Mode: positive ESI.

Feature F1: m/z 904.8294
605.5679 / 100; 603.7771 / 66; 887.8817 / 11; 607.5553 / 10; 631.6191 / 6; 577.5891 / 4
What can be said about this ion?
Best ion formula, uncertain: C57H110NO6+. Retention 28.6 min.

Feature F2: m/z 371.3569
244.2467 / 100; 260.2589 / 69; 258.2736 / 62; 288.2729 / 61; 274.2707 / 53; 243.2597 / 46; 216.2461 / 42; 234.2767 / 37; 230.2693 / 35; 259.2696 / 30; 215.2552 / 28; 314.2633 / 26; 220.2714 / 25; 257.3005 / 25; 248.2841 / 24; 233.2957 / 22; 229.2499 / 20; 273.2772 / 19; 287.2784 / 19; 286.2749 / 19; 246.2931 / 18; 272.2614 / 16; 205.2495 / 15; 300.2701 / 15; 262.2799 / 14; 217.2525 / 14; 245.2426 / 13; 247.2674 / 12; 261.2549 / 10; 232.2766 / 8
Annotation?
Best ion formula, uncertain: C27H45+. What was isolated is the M+2 isotope of that ion. Retention 28.3 min.

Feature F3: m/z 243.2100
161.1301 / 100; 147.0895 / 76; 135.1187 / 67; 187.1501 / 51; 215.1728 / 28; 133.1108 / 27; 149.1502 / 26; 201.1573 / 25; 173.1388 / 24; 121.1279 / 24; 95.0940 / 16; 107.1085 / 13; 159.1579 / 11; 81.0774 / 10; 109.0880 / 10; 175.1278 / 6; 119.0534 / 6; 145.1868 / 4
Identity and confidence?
Composition C18H27+; not identified further. This scan alone may not settle the call. Much of the strong signal is not assigned to this ion. Retention 28.3 min.

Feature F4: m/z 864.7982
565.5143 / 100; 591.5323 / 91 C38H71O4+; 577.5202 / 77 C37H69O4+; 563.5497 / 23; 847.7505 / 12; 579.5185 / 12; 605.5513 / 11 C39H73O4+; 551.5206 / 6
Identity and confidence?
Composition C54H106NO6+; not identified further. Likely class: Glycerolipids. This scan alone may not settle the call. Retention 28.3 min.

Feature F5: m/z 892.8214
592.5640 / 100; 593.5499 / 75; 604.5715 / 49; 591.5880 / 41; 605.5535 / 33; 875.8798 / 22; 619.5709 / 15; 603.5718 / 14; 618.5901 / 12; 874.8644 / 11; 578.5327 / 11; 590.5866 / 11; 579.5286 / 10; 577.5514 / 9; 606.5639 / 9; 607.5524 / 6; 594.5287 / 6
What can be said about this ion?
Best ion formula, uncertain: C56H108NO6+. What was isolated is the M+2 isotope of that ion. Retention 28.3 min.

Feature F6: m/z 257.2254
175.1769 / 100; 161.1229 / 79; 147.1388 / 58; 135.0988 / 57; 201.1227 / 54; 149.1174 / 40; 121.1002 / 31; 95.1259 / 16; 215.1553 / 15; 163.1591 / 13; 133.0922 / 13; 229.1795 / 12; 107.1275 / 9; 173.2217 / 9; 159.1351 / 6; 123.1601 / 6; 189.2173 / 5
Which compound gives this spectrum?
Composition C19H29+; not identified further. This scan alone may not settle the call. Much of the strong signal is not assigned to this ion. Retention 28.3 min.

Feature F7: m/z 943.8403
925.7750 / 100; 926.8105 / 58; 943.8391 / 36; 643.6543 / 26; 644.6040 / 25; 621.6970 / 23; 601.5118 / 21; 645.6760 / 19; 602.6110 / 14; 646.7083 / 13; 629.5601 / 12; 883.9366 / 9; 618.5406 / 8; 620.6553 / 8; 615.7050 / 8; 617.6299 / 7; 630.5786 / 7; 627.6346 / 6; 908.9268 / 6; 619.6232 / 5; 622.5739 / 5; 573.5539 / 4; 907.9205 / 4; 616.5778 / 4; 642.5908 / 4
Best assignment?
Best ion formula, uncertain: C59H111N2O6+. Another ion of the same compound would help confirm this. Retention 28.2 min.

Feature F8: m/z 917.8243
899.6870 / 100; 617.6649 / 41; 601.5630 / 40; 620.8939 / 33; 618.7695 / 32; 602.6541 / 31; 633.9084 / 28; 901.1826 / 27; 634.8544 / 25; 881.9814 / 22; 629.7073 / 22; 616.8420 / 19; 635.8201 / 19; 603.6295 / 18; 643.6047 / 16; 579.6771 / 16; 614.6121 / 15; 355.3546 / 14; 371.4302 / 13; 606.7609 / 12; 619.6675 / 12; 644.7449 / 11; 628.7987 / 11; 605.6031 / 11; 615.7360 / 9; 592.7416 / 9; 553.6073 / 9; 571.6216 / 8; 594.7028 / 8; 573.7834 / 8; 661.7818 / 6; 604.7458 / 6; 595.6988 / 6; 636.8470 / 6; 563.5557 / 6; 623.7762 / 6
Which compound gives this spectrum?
Best ion formula, uncertain: C57H109N2O6+. This scan alone may not settle the call. Retention 28.0 min.

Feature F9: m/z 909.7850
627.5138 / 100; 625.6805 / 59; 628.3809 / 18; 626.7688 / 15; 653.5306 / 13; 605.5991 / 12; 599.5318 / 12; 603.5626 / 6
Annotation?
Composition C57H106NaO6+; not identified further. This scan alone may not settle the call. Retention 28.5 min.

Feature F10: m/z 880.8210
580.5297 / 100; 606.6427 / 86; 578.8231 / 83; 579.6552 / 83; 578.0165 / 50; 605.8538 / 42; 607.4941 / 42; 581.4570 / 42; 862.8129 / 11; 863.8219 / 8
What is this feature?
Best ion formula, uncertain: C55H108NO6+. What was isolated is the M+2 isotope of that ion. Retention 28.5 min.

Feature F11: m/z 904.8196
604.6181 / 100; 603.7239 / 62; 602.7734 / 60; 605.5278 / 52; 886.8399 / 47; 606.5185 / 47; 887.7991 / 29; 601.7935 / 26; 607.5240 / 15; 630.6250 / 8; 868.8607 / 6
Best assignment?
Composition C57H108NO6+; not identified further. What was isolated is the M+2 isotope of that ion. Retention 28.1 min.

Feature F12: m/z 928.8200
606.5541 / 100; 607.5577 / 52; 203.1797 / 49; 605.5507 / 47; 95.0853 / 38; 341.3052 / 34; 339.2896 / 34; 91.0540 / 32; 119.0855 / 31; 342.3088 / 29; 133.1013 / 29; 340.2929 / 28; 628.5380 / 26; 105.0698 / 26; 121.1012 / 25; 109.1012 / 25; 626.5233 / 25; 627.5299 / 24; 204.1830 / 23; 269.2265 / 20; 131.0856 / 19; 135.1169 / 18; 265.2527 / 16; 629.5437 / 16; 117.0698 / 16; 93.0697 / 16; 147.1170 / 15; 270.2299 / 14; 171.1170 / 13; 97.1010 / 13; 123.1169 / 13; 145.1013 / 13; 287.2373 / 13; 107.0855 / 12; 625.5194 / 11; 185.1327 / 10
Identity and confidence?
Best ion formula, uncertain: C59H108NO6+. Likely class: Glycerolipids. What was isolated is the M+2 isotope of that ion. Retention 27.9 min.

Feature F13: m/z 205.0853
149.1324 / 100; 107.0854 / 93 C8H11+; 93.0695 / 86 C7H9+; 121.1010 / 76 C9H13+; 135.1168 / 59; 109.1010 / 35; 95.0850 / 26; 123.1170 / 20; 163.1475 / 11; 91.0539 / 9 C7H7+; 148.1200 / 8; 205.0868 / 7 C12H13O3+ (precursor); 97.1005 / 5; 171.1713 / 5; 196.9114 / 4; 106.0546 / 4; 135.9617 / 4; 114.1298 / 4
Identity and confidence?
Composition C12H13O3+; not identified further. Retention 28.4 min.

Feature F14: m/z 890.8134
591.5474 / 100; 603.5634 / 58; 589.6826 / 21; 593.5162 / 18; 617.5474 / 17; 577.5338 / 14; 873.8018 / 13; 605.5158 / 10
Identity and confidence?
Best ion formula, uncertain: C56H108NO6+. This scan alone may not settle the call. Retention 28.3 min.

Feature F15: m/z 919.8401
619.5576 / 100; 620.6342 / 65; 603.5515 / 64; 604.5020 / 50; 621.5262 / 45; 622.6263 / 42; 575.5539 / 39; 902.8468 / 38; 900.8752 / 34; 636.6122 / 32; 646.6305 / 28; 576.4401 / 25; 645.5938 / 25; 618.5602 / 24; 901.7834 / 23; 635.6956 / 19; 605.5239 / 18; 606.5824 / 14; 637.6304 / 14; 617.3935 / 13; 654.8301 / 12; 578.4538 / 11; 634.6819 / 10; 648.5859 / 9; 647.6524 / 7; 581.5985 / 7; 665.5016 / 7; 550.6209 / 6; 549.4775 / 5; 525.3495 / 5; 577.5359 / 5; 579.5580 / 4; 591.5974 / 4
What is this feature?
Best ion formula, uncertain: C57H111N2O6+. Another ion of the same compound would help confirm this. Retention 28.5 min.

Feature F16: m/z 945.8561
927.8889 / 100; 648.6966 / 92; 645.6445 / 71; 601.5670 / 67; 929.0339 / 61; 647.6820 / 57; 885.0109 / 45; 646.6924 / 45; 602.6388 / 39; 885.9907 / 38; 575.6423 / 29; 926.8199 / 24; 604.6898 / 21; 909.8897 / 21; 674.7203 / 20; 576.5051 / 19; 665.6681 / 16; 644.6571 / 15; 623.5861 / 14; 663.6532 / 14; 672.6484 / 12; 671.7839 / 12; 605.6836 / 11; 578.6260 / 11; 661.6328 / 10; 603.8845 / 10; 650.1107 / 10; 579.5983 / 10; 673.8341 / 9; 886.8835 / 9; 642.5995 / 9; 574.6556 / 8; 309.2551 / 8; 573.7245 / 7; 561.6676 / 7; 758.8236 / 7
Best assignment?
Best ion formula, uncertain: C59H113N2O6+. Another ion of the same compound would help confirm this. Retention 28.5 min.

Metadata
Species: Homo sapiens
Material: plasma
Method: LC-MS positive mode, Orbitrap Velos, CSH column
Extract: modified Folch chloroform/methanol
Project: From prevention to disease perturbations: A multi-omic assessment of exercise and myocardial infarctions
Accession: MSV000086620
